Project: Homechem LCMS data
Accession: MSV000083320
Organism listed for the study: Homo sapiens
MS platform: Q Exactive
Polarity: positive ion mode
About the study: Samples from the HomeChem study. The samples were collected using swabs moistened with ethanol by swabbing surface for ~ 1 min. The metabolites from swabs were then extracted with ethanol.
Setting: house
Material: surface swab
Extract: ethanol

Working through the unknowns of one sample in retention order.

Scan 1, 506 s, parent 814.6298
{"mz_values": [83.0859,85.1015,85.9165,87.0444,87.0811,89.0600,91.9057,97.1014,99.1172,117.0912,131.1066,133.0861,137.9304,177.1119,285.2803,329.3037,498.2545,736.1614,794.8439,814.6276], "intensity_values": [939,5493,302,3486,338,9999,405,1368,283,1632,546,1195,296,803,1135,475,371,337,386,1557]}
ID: C42H88NO13+; most likely C42H84O13 as [M+NH4]+. No structure assigned. A better scan would help confirm this. (p = 0.80).
Candidates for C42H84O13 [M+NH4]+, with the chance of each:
  10% CCCCCCCCC=CCCCCCCCCOCCOCCOCCOCCOCCOCCOCCOCCOCCOCCOCCOCCO (in silico)
  90% none of these
Assigned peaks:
  814.6276 = C42H88NO13+ precursor
  285.2803 = C18H37O2+
  177.1119 = C8H17O4+
  133.0861 = C6H13O3+
  131.1066 = C7H15O2+
  117.0912 = C6H13O2+
  97.1014 = C7H13+
  89.0600 = C4H9O2+
  87.0444 = C4H7O2+
  85.1015 = C6H13+
  83.0859 = C6H11+

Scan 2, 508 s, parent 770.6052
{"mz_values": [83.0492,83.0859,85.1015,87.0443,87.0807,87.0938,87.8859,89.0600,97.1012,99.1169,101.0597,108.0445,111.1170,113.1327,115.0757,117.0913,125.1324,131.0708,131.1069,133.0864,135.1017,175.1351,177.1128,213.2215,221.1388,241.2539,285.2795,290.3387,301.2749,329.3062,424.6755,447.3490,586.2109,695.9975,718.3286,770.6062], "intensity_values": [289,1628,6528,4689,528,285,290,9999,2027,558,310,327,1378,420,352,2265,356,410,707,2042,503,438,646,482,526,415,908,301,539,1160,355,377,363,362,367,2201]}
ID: Tentative composition C40H84NO12+. (p = 0.58).
Assigned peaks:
  770.6062 = C40H84NO12+ precursor
  329.3062 = C20H41O3+
  301.2749 = C18H37O3+
  285.2795 = C18H37O2+
  241.2539 = C16H33O+
  221.1388 = C10H21O5+
  213.2215 = C14H29O+
  177.1128 = C8H17O4+
  135.1017 = C6H15O3+
  133.0864 = C6H13O3+
  131.1069 = C7H15O2+
  131.0708 = C6H11O3+
  117.0913 = C6H13O2+
  113.1327 = C8H17+
  111.1170 = C8H15+
  99.1169 = C7H15+
  97.1012 = C7H13+
  89.0600 = C4H9O2+
  87.0807 = C5H11O+
  87.0443 = C4H7O2+
  85.1015 = C6H13+
  83.0859 = C6H11+

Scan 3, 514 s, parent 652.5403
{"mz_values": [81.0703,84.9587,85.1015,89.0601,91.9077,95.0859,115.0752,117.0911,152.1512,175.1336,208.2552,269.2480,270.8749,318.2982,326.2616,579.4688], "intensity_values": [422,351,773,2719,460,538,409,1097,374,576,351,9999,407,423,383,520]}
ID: Small ions: 117.0911 C6H13O2+, 95.0859 C7H11+, 89.0601 C4H9O2+, 85.1015 C6H13+. Commonly read as 89.0601 (polyethylene glycol unit), though other structures fit.

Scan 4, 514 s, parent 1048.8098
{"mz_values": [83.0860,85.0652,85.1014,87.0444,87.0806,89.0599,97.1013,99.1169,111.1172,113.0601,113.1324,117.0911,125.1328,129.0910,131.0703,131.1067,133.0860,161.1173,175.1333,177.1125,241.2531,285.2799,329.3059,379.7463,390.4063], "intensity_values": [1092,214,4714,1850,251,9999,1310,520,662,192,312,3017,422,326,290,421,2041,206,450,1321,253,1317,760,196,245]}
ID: Small ions: 133.0860 C6H13O3+, 117.0911 C6H13O2+, 111.1172 C8H15+, 99.1169 C7H15+, 97.1013 C7H13+, 89.0599 C4H9O2+, 87.0444 C4H7O2+, 85.1014 C6H13+, 83.0860 C6H11+. Commonly read as 133.0860 (polyethylene glycol unit), 89.0599 (polyethylene glycol unit), though other structures fit.

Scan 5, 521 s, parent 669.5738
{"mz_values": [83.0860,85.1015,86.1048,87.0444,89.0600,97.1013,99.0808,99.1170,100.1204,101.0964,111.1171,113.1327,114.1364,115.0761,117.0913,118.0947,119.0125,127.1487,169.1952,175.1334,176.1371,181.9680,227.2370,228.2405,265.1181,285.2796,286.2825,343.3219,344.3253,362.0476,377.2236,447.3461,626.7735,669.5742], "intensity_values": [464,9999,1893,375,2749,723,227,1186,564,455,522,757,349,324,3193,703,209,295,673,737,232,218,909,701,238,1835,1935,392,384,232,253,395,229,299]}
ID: Small ions: 169.1952 C12H25+, 117.0913 C6H13O2+, 113.1327 C8H17+, 111.1171 C8H15+, 99.1170 C7H15+, 97.1013 C7H13+, 89.0600 C4H9O2+, 85.1015 C6H13+. Commonly read as 89.0600 (polyethylene glycol unit), though other structures fit.

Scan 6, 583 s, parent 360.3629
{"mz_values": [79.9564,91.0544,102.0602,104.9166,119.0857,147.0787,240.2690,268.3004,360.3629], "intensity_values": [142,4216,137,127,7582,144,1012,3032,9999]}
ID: [M]+ of C25H46N; a weak lead is (4-ethylphenyl)methyl-dimethyl-tetradecylazanium, CCCCCCCCCCCCCC[N+](C)(C)Cc1ccc(CC)cc1 or something close to it. Likely class: Benzene and substituted derivatives. (p = 0.51).
Candidates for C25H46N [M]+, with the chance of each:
  30% (4-ethylphenyl)methyl-dimethyl-tetradecylazanium, CCCCCCCCCCCCCC[N+](C)(C)Cc1ccc(CC)cc1
  13% Cetalkonium, CCCCCCCCCCCCCCCC[N+](C)(C)Cc1ccccc1
  57% none of these
Assigned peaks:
  360.3629 = C25H46N+ precursor
  268.3004 = C18H38N+ (loss of C7H8)
  240.2690 = C16H34N+
  119.0857 = C9H11+
  91.0544 = C7H7+

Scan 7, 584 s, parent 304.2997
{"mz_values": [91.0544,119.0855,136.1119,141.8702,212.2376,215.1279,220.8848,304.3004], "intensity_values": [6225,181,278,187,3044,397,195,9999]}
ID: C21H38N+; most likely C21H38N as [M]+. No structure assigned. Likely class: Benzene and substituted derivatives. (p = 0.87).
Candidates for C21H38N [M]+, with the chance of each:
  30% Benzododecinium, CCCCCCCCCCCC[N+](C)(C)Cc1ccccc1
  5% benzyl-dodecan-2-yl-dimethylazanium, CCCCCCCCCCC(C)[N+](C)(C)Cc1ccccc1
  65% none of these
Assigned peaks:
  304.3004 = C21H38N+ precursor
  212.2376 = C14H30N+ (loss of C7H8)
  136.1119 = C9H14N+
  91.0544 = C7H7+
